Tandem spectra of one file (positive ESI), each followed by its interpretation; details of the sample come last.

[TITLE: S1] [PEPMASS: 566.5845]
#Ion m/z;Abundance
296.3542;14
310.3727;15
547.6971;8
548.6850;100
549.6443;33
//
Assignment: Ion formula probably C37H76NO2+. RT = 57.8 min

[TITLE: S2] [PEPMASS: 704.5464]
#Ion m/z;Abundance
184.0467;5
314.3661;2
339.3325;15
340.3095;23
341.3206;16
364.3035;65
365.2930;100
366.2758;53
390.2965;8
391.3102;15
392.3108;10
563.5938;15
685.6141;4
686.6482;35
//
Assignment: Ion formula probably C39H77NO7P+. The selected precursor is its M+2 isotope peak. RT = 57.6 min

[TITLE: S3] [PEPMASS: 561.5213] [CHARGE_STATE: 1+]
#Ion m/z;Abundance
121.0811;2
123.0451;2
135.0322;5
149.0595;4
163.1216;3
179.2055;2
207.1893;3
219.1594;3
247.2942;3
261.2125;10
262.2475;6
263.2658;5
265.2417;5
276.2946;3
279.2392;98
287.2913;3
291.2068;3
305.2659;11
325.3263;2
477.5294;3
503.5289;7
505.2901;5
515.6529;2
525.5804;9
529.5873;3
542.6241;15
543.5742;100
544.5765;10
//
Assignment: Ion formula probably C37H69O3+. A better scan would help confirm this. Much of the strong signal is not assigned to this ion. RT = 57.7 min

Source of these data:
Species: Homo sapiens
Mass spectrometer: LTQ Orbitrap Velos
This injection: treatment: mock infection (control); material: primary lung fibroblasts; method: lipidomics LC-MS/MS, HSST3 column, positive mode; time: 24 h
Dataset: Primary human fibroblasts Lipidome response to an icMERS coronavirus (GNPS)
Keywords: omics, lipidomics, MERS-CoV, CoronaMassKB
